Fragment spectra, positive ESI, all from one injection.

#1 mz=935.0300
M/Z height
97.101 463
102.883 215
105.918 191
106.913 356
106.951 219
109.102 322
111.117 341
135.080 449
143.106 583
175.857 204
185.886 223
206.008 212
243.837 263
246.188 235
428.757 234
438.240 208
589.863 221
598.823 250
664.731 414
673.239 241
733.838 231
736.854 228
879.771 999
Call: Small ions: 111.117 C8H15+, 109.102 C8H13+, 97.101 C7H13+. Eluted at 73.8 min.

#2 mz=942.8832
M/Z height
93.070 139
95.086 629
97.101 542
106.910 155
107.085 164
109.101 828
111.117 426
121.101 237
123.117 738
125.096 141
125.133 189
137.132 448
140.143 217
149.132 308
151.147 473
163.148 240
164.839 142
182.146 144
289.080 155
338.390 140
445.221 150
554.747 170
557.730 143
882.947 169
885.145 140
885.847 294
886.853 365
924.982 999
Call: Tentative composition C61H116NO5+. A better scan would help confirm this. Eluted at 73.5 min.
Annotated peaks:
m/z 93.070 C7H9+
m/z 95.086 C7H11+
m/z 97.101 C7H13+
m/z 107.085 C8H11+
m/z 109.101 C8H13+
m/z 111.117 C8H15+
m/z 121.101 C9H13+
m/z 123.117 C9H15+
m/z 125.096 C8H13O+
m/z 125.133 C9H17+
m/z 137.132 C10H17+
m/z 149.132 C11H17+
m/z 151.147 C11H19+
m/z 163.148 C12H19+
m/z 886.853 C58H112NO4+ loss of C3H4O

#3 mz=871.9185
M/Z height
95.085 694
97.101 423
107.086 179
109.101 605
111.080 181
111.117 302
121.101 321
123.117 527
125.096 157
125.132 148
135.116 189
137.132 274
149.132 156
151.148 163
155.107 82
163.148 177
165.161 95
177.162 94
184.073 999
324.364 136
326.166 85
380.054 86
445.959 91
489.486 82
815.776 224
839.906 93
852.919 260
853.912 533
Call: Losses from the precursor: H2O to 853.912. Small ions: 163.148 C12H19+, 151.148 C11H19+, 137.132 C10H17+, 125.132 C9H17+, 123.117 C9H15+, 121.101 C9H13+, 111.117 C8H15+, 109.101 C8H13+, 107.086 C8H11+, 97.101 C7H13+, 95.085 C7H11+. Eluted at 73.6 min.

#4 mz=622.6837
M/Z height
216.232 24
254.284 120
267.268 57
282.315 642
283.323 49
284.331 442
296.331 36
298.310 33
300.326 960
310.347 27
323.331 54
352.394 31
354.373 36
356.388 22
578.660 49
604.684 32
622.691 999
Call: Tentative composition C42H88NO+. Eluted at 73.5 min.
Annotated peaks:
m/z 254.284 C17H36N+
m/z 267.268 C18H35O+
m/z 282.315 C19H40N+
m/z 284.331 C19H42N+
m/z 300.326 C19H42NO+
m/z 323.331 C22H43O+
m/z 578.660 C40H84N+ loss of C2H4O
m/z 622.691 precursor

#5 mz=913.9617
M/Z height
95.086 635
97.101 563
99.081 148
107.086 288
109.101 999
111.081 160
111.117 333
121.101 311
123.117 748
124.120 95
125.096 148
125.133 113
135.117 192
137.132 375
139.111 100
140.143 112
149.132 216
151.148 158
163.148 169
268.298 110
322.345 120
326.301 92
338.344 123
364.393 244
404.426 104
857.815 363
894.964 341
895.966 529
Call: Small ions: 163.148 C12H19+, 151.148 C11H19+, 149.132 C11H17+, 140.143 C9H18N+, 137.132 C10H17+, 135.117 C10H15+, 125.133 C9H17+, 123.117 C9H15+, 121.101 C9H13+, 111.117 C8H15+, 109.101 C8H13+, 107.086 C8H11+, 97.101 C7H13+, 95.086 C7H11+. Eluted at 73.8 min.

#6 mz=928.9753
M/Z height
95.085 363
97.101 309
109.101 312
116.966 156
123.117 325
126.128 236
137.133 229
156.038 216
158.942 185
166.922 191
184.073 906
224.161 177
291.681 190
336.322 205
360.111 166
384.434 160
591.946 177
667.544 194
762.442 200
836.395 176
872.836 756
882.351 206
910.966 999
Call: Losses from the precursor: H2O to 910.966. Small ions: 137.133 C10H17+, 126.128 C8H16N+, 123.117 C9H15+, 109.101 C8H13+, 97.101 C7H13+, 95.085 C7H11+. Eluted at 73.6 min.

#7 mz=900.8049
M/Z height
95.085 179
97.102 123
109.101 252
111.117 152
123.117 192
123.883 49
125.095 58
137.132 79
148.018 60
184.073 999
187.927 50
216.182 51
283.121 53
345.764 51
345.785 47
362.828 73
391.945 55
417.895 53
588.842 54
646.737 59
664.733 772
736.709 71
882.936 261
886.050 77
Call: Small ions: 137.132 C10H17+, 123.117 C9H15+, 111.117 C8H15+, 109.101 C8H13+, 97.102 C7H13+, 95.085 C7H11+. Eluted at 73.2 min.

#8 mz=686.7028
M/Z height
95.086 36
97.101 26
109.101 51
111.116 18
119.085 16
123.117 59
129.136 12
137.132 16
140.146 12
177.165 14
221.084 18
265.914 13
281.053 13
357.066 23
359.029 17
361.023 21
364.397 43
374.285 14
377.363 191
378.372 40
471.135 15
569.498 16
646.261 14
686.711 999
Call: Small ions: 137.132 C10H17+, 123.117 C9H15+, 119.085 C9H11+, 111.116 C8H15+, 109.101 C8H13+, 97.101 C7H13+, 95.086 C7H11+. Eluted at 73.7 min.

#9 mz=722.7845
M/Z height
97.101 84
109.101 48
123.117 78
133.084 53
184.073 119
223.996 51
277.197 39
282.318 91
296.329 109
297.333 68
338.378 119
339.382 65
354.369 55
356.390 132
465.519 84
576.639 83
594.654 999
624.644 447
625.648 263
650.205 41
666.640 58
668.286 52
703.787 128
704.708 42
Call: Small ions: 123.117 C9H15+, 97.101 C7H13+. Eluted at 73.3 min.

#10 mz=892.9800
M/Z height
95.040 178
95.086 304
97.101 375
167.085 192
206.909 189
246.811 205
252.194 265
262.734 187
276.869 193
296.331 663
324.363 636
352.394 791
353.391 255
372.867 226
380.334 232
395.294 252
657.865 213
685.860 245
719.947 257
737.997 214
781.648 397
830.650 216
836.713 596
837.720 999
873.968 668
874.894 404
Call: Small ions: 97.101 C7H13+, 95.086 C7H11+. Eluted at 73.2 min.

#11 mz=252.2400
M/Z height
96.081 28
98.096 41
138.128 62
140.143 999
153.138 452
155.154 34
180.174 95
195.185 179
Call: Ion C15H30N3+, likely [M+H]+ of C15H29N3; structure open. Eluted at 73.5 min.
Annotated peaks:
m/z 98.096 C6H12N+
m/z 138.128 C9H16N+
m/z 140.143 C9H18N+
m/z 153.138 C9H17N2+ loss of C6H13N
m/z 180.174 C12H22N+ loss of C3H8N2
m/z 195.185 C12H23N2+ loss of C3H7N

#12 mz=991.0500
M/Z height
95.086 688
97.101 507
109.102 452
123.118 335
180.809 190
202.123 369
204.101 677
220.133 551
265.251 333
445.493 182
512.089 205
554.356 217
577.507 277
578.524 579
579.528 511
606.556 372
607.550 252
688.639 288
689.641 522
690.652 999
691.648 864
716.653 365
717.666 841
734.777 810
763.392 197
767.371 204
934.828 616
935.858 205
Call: Small ions: 123.118 C9H15+, 109.102 C8H13+, 97.101 C7H13+, 95.086 C7H11+. Eluted at 73.8 min.

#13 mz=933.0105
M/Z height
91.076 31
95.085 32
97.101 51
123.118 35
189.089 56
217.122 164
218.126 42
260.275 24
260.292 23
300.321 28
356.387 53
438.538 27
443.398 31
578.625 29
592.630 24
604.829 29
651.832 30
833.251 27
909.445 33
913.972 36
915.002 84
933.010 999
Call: Losses from the precursor: H2O to 915.002. Small ions: 123.118 C9H15+, 97.101 C7H13+, 95.085 C7H11+, 91.076 C4H11O2+. Eluted at 73.7 min.

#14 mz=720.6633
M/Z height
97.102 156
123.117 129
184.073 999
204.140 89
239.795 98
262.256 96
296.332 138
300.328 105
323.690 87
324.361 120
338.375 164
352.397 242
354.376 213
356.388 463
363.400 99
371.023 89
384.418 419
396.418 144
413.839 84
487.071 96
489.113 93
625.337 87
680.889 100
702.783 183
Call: Small ions: 123.117 C9H15+, 97.102 C7H13+. Eluted at 73.6 min.

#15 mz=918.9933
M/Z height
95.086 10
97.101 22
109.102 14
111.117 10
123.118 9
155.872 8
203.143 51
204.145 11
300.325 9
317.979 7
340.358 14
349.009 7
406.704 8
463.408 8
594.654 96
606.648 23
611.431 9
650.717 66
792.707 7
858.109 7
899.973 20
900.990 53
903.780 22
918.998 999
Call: Tentative composition C62H128NO2+. Eluted at 73.6 min.
Annotated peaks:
m/z 95.086 C7H11+
m/z 97.101 C7H13+
m/z 109.102 C8H13+
m/z 111.117 C8H15+
m/z 123.118 C9H15+
m/z 300.325 C19H42NO+
m/z 340.358 C22H46NO+
m/z 594.654 C40H84NO+
m/z 650.717 C44H92NO+
m/z 900.990 C62H126NO+ loss of H2O
m/z 918.998 precursor

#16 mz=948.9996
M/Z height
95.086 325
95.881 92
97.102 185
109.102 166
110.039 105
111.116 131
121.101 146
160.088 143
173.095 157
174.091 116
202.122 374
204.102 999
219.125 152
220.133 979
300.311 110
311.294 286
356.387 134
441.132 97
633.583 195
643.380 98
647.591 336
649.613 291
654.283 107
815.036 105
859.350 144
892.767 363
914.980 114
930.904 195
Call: Small ions: 121.101 C9H13+, 111.116 C8H15+, 109.102 C8H13+, 97.102 C7H13+, 95.086 C7H11+. Eluted at 73.3 min.

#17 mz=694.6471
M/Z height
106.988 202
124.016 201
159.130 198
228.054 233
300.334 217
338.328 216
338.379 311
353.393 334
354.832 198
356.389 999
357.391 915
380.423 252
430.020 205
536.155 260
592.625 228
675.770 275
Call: Tentative composition C47H84NO2+. Another ion of the same compound would help confirm this. Eluted at 73.4 min.

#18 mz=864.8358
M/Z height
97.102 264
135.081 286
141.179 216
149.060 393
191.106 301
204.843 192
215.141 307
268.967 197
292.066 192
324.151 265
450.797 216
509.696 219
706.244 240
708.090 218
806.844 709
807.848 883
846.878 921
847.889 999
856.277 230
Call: Tentative composition C55H110NO5+. Eluted at 73.2 min.

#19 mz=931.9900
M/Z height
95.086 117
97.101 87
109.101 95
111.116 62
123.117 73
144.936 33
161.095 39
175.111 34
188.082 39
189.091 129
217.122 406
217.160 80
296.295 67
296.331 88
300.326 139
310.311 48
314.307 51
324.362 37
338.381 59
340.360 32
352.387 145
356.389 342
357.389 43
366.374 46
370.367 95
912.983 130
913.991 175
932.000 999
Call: Small ions: 123.117 C9H15+, 111.116 C8H15+, 109.101 C8H13+, 97.101 C7H13+, 95.086 C7H11+. Eluted at 73.7 min.

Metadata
Source: Homo sapiens
Mass spectrometer: LTQ Orbitrap Velos
Study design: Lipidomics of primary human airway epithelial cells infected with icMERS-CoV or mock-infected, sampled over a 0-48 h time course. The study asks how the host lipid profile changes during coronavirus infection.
Time: 36 h
Treatment: mock infection
Method: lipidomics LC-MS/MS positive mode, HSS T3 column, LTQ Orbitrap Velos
Material: primary human airway epithelial cells
Study: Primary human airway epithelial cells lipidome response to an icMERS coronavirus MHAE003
